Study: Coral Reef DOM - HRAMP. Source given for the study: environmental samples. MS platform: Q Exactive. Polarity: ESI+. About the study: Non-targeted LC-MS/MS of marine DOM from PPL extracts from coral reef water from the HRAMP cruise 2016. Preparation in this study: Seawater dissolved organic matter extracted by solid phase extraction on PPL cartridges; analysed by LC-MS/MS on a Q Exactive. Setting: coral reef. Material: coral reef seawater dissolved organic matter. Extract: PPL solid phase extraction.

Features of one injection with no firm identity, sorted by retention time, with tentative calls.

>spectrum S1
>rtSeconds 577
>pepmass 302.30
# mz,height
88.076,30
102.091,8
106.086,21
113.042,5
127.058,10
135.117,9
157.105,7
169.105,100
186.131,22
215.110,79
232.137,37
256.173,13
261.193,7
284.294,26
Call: Low-mass fragments fit 102.091 C5H12NO+, 88.076 C4H10NO+. Formula: undetermined. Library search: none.

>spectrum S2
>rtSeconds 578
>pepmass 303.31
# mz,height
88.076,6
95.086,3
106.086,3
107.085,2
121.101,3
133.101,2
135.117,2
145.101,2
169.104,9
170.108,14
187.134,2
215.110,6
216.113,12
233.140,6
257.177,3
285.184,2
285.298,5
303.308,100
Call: Low-mass fragments fit 95.086 C7H11+, 88.076 C4H10NO+. Formula: undetermined. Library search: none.

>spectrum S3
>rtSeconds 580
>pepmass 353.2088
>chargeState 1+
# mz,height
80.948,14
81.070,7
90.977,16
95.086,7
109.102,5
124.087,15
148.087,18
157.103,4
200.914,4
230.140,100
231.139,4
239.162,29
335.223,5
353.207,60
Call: Low-mass fragments fit 148.087 C8H10N3+, 124.087 C6H10N3+, 95.086 C7H11+, 81.070 C6H9+. Formula: undetermined. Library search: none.

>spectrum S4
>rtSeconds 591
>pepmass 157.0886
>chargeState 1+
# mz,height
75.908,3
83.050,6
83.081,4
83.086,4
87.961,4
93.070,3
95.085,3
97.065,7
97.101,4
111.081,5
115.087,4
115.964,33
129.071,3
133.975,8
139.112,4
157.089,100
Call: Low-mass fragments fit 93.070 C7H9+. Formula: undetermined. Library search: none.

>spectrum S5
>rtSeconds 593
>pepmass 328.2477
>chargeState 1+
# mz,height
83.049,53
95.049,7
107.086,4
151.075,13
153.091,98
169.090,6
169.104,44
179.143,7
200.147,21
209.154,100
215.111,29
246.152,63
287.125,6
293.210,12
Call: Low-mass fragments fit 95.049 C6H7O+, 83.049 C5H7O+. Formula: undetermined. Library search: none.

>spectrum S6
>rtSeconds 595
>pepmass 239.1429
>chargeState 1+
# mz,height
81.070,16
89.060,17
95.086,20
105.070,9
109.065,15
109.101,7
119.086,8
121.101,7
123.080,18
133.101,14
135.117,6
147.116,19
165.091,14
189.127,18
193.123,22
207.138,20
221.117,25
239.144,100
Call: Low-mass fragments fit 147.116 C11H15+, 135.117 C10H15+, 133.101 C10H13+, 121.101 C9H13+, 119.086 C9H11+, 105.070 C8H9+, 95.086 C7H11+, 89.060 C4H9O2+, 81.070 C6H9+. Formula: undetermined. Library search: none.

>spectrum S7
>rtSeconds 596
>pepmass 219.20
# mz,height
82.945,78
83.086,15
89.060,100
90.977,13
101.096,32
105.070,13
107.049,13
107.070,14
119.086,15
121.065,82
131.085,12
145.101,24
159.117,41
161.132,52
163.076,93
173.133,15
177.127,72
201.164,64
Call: Formula: undetermined. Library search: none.

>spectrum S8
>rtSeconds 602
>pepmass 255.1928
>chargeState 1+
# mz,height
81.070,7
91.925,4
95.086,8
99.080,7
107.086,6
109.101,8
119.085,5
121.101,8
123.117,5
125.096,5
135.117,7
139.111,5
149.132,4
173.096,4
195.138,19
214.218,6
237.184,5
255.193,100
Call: Formula: undetermined. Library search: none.

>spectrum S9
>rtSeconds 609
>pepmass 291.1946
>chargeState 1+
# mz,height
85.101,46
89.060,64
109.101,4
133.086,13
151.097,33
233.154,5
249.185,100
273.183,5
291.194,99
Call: Low-mass fragments fit 133.086 C6H13O3+, 89.060 C4H9O2+, 85.101 C6H13+. Formula: undetermined. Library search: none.

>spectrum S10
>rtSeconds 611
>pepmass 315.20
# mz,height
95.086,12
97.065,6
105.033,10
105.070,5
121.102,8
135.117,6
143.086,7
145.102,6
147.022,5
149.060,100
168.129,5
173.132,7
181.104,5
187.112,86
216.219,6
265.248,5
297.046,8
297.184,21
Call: Low-mass fragments fit 135.117 C10H15+, 121.102 C9H13+, 105.070 C8H9+, 97.065 C6H9O+, 95.086 C7H11+. Formula: undetermined. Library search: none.

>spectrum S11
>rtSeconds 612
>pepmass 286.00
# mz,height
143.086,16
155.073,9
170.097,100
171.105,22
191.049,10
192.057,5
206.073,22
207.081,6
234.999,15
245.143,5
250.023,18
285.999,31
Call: Formula: undetermined. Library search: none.

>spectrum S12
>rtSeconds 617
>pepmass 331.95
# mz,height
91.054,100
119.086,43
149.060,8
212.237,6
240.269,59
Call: Low-mass fragments fit 119.086 C9H11+, 91.054 C7H7+. Formula: undetermined. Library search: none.

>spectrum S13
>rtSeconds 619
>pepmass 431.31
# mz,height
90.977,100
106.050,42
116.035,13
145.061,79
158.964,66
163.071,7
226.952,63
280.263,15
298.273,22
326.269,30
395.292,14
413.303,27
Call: Low-mass fragments fit 145.061 C5H9N2O3+, 116.035 C4H6NO3+, 106.050 C3H8NO3+. Formula: undetermined. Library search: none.

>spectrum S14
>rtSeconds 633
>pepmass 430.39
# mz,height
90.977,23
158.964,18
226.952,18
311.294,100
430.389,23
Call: Formula: undetermined. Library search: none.

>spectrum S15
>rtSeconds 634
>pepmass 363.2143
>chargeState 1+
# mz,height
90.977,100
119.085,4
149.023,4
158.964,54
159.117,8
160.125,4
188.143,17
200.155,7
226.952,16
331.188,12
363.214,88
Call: Low-mass fragments fit 159.117 C12H15+. Formula: undetermined. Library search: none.
